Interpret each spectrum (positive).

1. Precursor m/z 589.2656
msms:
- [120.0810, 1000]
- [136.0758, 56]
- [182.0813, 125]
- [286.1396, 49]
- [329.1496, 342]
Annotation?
Fragments with one fitting formula: 136.0758 C8H10NO+, 120.0810 C8H10N+. Possible markers: 120.0810 (phenylalanine immonium). Formula candidates: C32H37N4O7+ (97% of fragment height). Retention time: 3.0 min.

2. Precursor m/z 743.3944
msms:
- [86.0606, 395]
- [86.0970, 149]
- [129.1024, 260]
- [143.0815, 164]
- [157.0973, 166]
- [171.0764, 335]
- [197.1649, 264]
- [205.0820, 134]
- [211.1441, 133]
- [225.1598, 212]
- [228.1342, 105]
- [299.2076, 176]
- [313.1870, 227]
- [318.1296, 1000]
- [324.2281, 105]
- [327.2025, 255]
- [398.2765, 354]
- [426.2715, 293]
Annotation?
Ion formula probably C32H55N8O12+. (p = 0.68). Retention time: 3.0 min.
Peaks: 86.0606: C4H8NO+ | 86.0970: C5H12N+ | 129.1024: C6H13N2O+ | 143.0815: C6H11N2O2+ | 157.0973: C7H13N2O2+ | 171.0764: C7H11N2O3+ | 197.1649: C11H21N2O+ | 205.0820: C7H13N2O5+ | 211.1441: C11H19N2O2+ | 225.1598: C12H21N2O2+ | 228.1342: C10H18N3O3+ | 299.2076: C14H27N4O3+ | 318.1296: C12H20N3O7+ | 324.2281: C17H30N3O3+

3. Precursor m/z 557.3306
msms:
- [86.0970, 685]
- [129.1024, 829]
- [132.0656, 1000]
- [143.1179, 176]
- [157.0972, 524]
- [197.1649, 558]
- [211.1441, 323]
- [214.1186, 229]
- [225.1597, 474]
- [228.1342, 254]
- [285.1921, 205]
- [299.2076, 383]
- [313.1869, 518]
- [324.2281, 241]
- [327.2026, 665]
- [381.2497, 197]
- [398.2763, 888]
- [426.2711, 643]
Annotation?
C25H45N6O8+; most likely C25H44N6O8 as [M+H]+. No structure assigned. (p = 0.81). Retention time: 3.0 min.
Peaks: 86.0970: C5H12N+ | 129.1024: C6H13N2O+ | 132.0656: C5H10NO3+ | 143.1179: C7H15N2O+ | 157.0972: C7H13N2O2+ | 197.1649: C11H21N2O+ | 211.1441: C11H19N2O2+ | 214.1186: C9H16N3O3+ | 225.1597: C12H21N2O2+ | 228.1342: C10H18N3O3+ | 285.1921: C13H25N4O3+ | 299.2076: C14H27N4O3+ | 324.2281: C17H30N3O3+ | 426.2711: C20H36N5O5+

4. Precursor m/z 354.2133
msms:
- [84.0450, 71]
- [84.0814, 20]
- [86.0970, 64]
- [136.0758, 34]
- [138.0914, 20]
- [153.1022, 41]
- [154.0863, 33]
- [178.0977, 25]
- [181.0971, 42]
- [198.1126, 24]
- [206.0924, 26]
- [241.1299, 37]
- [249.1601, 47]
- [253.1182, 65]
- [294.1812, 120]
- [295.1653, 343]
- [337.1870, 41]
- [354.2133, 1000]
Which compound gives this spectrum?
C16H28N5O4+; most likely C16H27N5O4 as [M+H]+. No structure assigned. (p = 0.87). Retention time: 3.0 min.
Peaks: 84.0450: C4H6NO+ | 84.0814: C5H10N+ | 86.0970: C5H12N+ | 136.0758: C8H10NO+ | 138.0914: C8H12NO+ | 153.1022: C8H13N2O+ | 154.0863: C8H12NO2+ | 178.0977: C9H12N3O+ | 181.0971: C9H13N2O2+ | 198.1126: C10H16NO3+ | 206.0924: C10H12N3O2+ | 241.1299: C10H17N4O3+ | 249.1601: C14H21N2O2+ | 253.1182: C12H17N2O4+ | 294.1812: C15H24N3O3+ (loss of CH4N2O) | 295.1653: C15H23N2O4+ (loss of CH5N3) | 337.1870: C16H25N4O4+ (loss of NH3) | 354.2133: C16H28N5O4+ (precursor)

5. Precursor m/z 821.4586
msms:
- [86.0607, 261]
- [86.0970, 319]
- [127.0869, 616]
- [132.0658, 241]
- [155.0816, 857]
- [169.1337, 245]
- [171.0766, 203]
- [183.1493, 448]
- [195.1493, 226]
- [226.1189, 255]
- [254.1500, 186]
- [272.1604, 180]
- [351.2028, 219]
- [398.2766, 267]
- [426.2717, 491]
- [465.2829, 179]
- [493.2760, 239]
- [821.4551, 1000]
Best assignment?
Fragments with one fitting formula: 171.0766 C7H11N2O3+, 169.1337 C9H17N2O+, 155.0816 C7H11N2O2+, 132.0658 C5H10NO3+, 127.0869 C6H11N2O+, 86.0970 C5H12N+, 86.0607 C4H8NO+. Possible markers: 86.0970 (leucine or isoleucine immonium). Retention time: 3.0 min.

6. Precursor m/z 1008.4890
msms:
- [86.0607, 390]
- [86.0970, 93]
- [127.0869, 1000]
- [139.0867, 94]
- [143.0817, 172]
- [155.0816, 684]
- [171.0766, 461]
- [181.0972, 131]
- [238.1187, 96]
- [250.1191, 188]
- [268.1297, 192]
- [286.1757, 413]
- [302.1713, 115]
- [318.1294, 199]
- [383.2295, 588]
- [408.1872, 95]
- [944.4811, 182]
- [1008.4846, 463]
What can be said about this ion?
Fragments with one fitting formula: 171.0766 C7H11N2O3+, 155.0816 C7H11N2O2+, 143.0817 C6H11N2O2+, 139.0867 C7H11N2O+, 127.0869 C6H11N2O+, 86.0970 C5H12N+, 86.0607 C4H8NO+. Retention time: 3.0 min.

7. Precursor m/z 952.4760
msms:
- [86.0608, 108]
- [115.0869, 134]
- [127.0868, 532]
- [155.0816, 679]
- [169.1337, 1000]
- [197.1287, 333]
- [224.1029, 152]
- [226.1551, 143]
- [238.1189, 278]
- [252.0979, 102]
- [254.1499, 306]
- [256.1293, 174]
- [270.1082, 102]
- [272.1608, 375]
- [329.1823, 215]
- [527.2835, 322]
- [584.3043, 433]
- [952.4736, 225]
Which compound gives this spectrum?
Fragments with one fitting formula: 169.1337 C9H17N2O+, 155.0816 C7H11N2O2+, 127.0868 C6H11N2O+, 115.0869 C5H11N2O+. Retention time: 3.1 min.

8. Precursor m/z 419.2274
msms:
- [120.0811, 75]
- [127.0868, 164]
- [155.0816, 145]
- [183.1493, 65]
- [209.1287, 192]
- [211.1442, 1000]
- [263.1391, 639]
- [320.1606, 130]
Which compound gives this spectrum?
C21H31N4O5+; most likely C21H30N4O5 as [M+H]+. No structure assigned. This scan alone may not settle the call. (p = 0.80). Retention time: 3.1 min.
Chance of each structure for C21H30N4O5 [M+H]+: 16% CC(C)C(N)C(=O)NCC(=O)N1CCCC1C(=O)NC(Cc1ccccc1)C(=O)O (in silico) | 84% something else
Peaks: 120.0811: C8H10N+ | 127.0868: C6H11N2O+ | 155.0816: C7H11N2O2+ | 183.1493: C10H19N2O+ | 209.1287: C11H17N2O2+ | 211.1442: C11H19N2O2+ | 263.1391: C14H19N2O3+ | 320.1606: C16H22N3O4+ (loss of C5H9NO)

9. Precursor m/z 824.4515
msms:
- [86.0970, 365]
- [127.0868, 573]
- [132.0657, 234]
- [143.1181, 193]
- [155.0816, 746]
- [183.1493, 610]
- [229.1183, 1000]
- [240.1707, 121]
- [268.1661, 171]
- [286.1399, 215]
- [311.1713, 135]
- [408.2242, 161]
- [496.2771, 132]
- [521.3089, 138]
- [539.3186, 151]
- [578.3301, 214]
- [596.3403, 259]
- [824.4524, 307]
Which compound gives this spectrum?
C37H62N9O12+; most likely C37H61N9O12 as [M+H]+. No structure assigned. (p = 0.81). Retention time: 3.1 min.
Peaks: 86.0970: C5H12N+ | 127.0868: C6H11N2O+ | 132.0657: C5H10NO3+ | 143.1181: C7H15N2O+ | 155.0816: C7H11N2O2+ | 183.1493: C10H19N2O+ | 229.1183: C10H17N2O4+ | 240.1707: C12H22N3O2+ | 268.1661: C13H22N3O3+ | 286.1399: C12H20N3O5+ | 824.4524: C37H62N9O12+ (precursor)

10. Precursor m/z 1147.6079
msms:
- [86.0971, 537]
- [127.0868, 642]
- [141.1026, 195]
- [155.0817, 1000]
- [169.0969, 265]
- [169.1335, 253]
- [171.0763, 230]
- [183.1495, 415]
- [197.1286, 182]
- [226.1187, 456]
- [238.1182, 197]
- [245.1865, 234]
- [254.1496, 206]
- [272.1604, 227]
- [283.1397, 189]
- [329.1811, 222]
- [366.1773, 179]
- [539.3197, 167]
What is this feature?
Fragments with one fitting formula: 171.0763 C7H11N2O3+, 169.1335 C9H17N2O+, 155.0817 C7H11N2O2+, 141.1026 C7H13N2O+, 127.0868 C6H11N2O+, 86.0971 C5H12N+. Possible markers: 86.0971 (leucine or isoleucine immonium). Retention time: 3.2 min.

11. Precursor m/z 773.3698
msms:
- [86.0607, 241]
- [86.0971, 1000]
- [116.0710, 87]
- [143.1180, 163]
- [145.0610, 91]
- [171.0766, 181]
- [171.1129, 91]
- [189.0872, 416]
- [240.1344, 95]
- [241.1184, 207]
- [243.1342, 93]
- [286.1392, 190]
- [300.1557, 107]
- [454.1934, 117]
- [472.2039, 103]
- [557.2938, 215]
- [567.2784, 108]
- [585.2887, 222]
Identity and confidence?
Fragments with one fitting formula: 171.1129 C8H15N2O2+, 171.0766 C7H11N2O3+, 145.0610 C5H9N2O3+, 143.1180 C7H15N2O+, 116.0710 C5H10NO2+, 86.0971 C5H12N+, 86.0607 C4H8NO+. Possible markers: 86.0971 (leucine or isoleucine immonium). Retention time: 3.2 min.

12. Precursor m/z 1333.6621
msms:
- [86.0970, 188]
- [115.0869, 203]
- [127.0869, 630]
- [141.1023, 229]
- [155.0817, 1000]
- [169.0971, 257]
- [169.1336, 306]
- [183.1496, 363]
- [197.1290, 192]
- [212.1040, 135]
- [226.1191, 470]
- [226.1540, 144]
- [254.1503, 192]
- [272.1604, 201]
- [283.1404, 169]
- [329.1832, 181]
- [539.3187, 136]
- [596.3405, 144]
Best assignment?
Fragments with one fitting formula: 169.1336 C9H17N2O+, 169.0971 C8H13N2O2+, 155.0817 C7H11N2O2+, 141.1023 C7H13N2O+, 127.0869 C6H11N2O+, 115.0869 C5H11N2O+, 86.0970 C5H12N+. Possible markers: 86.0970 (leucine or isoleucine immonium). Retention time: 3.2 min.

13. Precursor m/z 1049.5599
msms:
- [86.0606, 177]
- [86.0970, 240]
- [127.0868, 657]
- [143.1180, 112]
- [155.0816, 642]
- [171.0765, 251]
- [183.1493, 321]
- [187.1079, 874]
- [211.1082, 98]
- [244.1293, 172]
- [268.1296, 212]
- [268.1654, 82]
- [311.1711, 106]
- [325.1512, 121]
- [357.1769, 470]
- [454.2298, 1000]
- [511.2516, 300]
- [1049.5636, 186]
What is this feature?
Fragments with one fitting formula: 171.0765 C7H11N2O3+, 155.0816 C7H11N2O2+, 143.1180 C7H15N2O+, 127.0868 C6H11N2O+, 86.0970 C5H12N+, 86.0606 C4H8NO+. Possible markers: 86.0970 (leucine or isoleucine immonium). Retention time: 3.2 min.

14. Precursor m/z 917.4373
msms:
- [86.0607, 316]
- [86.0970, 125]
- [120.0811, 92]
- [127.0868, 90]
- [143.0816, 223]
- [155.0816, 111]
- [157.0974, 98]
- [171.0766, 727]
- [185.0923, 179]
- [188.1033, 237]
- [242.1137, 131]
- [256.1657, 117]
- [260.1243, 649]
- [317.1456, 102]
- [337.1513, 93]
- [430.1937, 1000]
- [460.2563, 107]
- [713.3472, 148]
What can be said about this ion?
Fragments with one fitting formula: 171.0766 C7H11N2O3+, 157.0974 C7H13N2O2+, 155.0816 C7H11N2O2+, 143.0816 C6H11N2O2+, 127.0868 C6H11N2O+, 120.0811 C8H10N+, 86.0970 C5H12N+, 86.0607 C4H8NO+. Retention time: 3.3 min.

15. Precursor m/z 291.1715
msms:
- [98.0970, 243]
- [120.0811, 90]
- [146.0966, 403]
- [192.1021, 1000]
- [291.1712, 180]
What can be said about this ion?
C16H23N2O3+; most likely C16H22N2O3 as [M+H]+. No structure assigned. (p = 0.89). Retention time: 3.3 min.
Peaks: 98.0970: C6H12N+ | 120.0811: C8H10N+ | 146.0966: C10H12N+ | 192.1021: C11H14NO2+ (loss of C5H9NO) | 291.1712: C16H23N2O3+ (precursor)

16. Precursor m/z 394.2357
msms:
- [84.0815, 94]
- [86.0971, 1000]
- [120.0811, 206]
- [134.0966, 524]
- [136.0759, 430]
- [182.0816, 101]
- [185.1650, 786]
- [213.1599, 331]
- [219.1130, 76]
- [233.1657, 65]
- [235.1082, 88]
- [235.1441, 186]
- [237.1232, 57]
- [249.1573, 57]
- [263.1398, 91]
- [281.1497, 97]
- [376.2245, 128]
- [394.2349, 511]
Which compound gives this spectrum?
Precursor loses H2O to 376.2245. Fragments with one fitting formula: 136.0759 C8H10NO+, 134.0966 C9H12N+, 120.0811 C8H10N+, 86.0971 C5H12N+, 84.0815 C5H10N+. Possible markers: 136.0759 (tyrosine immonium), 120.0811 (phenylalanine immonium), 86.0971 (leucine or isoleucine immonium). Retention time: 3.4 min.

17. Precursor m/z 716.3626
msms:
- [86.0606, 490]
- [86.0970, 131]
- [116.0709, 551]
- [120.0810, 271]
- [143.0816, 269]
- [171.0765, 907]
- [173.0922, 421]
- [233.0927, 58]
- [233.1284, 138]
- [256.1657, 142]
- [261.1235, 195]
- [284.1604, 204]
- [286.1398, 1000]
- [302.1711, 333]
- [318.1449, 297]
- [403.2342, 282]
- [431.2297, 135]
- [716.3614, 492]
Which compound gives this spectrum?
C34H50N7O10+; most likely C34H49N7O10 as [M+H]+. No structure assigned. (p = 0.86). Retention time: 3.4 min.
Peaks: 86.0606: C4H8NO+ | 86.0970: C5H12N+ | 116.0709: C5H10NO2+ | 120.0810: C8H10N+ | 143.0816: C6H11N2O2+ | 171.0765: C7H11N2O3+ | 173.0922: C7H13N2O3+ | 233.0927: C12H13N2O3+ | 233.1284: C13H17N2O2+ | 256.1657: C12H22N3O3+ | 261.1235: C14H17N2O3+ | 284.1604: C13H22N3O4+ | 286.1398: C12H20N3O5+ | 302.1711: C13H24N3O5+ | 318.1449: C16H20N3O4+ | 716.3614: C34H50N7O10+ (precursor)

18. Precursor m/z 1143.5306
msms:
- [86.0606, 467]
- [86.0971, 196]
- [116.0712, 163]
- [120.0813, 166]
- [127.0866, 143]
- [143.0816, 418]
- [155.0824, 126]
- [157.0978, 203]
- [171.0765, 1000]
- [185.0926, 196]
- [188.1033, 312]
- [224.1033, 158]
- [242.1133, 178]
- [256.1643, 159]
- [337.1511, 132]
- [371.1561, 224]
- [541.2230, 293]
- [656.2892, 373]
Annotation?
Fragments with one fitting formula: 171.0765 C7H11N2O3+, 157.0978 C7H13N2O2+, 143.0816 C6H11N2O2+, 127.0866 C6H11N2O+, 120.0813 C8H10N+, 116.0712 C5H10NO2+, 86.0971 C5H12N+, 86.0606 C4H8NO+. Possible markers: 120.0813 (phenylalanine immonium), 86.0971 (leucine or isoleucine immonium). Retention time: 3.4 min.

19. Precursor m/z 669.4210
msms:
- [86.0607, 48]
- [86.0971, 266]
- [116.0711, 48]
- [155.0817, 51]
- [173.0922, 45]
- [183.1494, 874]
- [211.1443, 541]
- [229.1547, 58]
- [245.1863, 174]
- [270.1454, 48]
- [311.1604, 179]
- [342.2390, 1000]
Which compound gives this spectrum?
Fragments with one fitting formula: 155.0817 C7H11N2O2+, 86.0971 C5H12N+. Possible markers: 86.0971 (leucine or isoleucine immonium). Retention time: 3.4 min.

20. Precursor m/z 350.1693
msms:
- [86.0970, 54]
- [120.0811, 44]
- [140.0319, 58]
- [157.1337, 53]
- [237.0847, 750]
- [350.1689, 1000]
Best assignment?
C15H25N3NaO5+; most likely C15H25N3O5 as [M+Na]+. No structure assigned. (p = 0.77). Retention time: 3.4 min.
Peaks: 86.0970: C5H12N+ | 120.0811: C8H10N+ | 140.0319: C4H7NNaO3+ | 157.1337: C8H17N2O+ | 237.0847: C9H14N2NaO4+ | 350.1689: C15H25N3NaO5+ (precursor)

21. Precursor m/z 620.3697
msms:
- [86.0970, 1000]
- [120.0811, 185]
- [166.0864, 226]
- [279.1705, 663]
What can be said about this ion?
Fragments with one fitting formula: 120.0811 C8H10N+, 86.0970 C5H12N+. Possible markers: 120.0811 (phenylalanine immonium), 86.0970 (leucine or isoleucine immonium). Formula candidates: C36H50N3O6+ (97% of fragment height). Retention time: 3.5 min.

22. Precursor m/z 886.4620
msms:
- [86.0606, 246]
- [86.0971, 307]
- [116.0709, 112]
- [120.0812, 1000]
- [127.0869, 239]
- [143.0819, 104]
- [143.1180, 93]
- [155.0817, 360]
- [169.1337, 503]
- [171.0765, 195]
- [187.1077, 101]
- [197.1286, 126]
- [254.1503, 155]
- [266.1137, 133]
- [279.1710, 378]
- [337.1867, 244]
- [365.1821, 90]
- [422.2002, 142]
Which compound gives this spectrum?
Ion formula probably C49H60N9O7+. (p = 0.57). Retention time: 3.5 min.
Peaks: 86.0606: C4H8NO+ | 86.0971: C5H12N+ | 116.0709: C5H10NO2+ | 120.0812: C8H10N+ | 127.0869: C6H11N2O+ | 143.0819: C6H11N2O2+ | 143.1180: C7H15N2O+ | 155.0817: C7H11N2O2+ | 169.1337: C9H17N2O+ | 171.0765: C7H11N2O3+ | 187.1077: C8H15N2O3+ | 197.1286: C10H17N2O2+ | 254.1503: C12H20N3O3+ | 266.1137: C12H16N3O4+ | 279.1710: C15H23N2O3+ | 337.1867: C16H25N4O4+ | 365.1821: C17H25N4O5+ | 422.2002: C28H26N2O2+•

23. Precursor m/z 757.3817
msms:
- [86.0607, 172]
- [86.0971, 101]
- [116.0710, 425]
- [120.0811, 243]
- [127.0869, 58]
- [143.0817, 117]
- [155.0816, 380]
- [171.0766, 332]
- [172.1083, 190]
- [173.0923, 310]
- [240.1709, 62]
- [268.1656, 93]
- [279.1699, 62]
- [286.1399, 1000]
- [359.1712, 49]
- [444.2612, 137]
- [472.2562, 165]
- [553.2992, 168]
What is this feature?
Fragments with one fitting formula: 173.0923 C7H13N2O3+, 172.1083 C7H14N3O2+, 171.0766 C7H11N2O3+, 155.0816 C7H11N2O2+, 143.0817 C6H11N2O2+, 127.0869 C6H11N2O+, 120.0811 C8H10N+, 116.0710 C5H10NO2+, 86.0971 C5H12N+, 86.0607 C4H8NO+. Possible markers: 120.0811 (phenylalanine immonium). Retention time: 3.5 min.

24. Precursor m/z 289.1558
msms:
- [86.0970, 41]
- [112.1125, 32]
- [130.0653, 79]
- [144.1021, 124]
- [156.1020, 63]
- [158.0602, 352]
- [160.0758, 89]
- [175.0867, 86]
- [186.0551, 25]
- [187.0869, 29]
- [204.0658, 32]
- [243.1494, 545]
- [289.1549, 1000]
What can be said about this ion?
C16H21N2O3+; most likely C16H20N2O3 as [M+H]+. No structure assigned. (p = 0.82). Retention time: 3.6 min.
Peaks: 86.0970: C5H12N+ | 112.1125: C7H14N+ | 130.0653: C9H8N+ | 144.1021: C7H14NO2+ | 156.1020: C8H14NO2+ | 158.0602: C10H8NO+ | 160.0758: C10H10NO+ | 175.0867: C10H11N2O+ | 186.0551: C11H8NO2+ | 187.0869: C11H11N2O+ | 204.0658: C11H10NO3+ (loss of C5H11N) | 243.1494: C15H19N2O+ (loss of CH2O2) | 289.1549: C16H21N2O3+ (precursor)

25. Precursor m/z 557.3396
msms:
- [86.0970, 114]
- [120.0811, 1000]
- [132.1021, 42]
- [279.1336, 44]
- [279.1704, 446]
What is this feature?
Fragments with one fitting formula: 120.0811 C8H10N+, 86.0970 C5H12N+. Possible markers: 120.0811 (phenylalanine immonium). Retention time: 3.6 min.

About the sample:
Source: Alteromonas
Mass spectrometer: Q Exactive
Run details: medium: iron-free medium; genotype: wild type; extract: PPL SPE, not acidified
Dataset: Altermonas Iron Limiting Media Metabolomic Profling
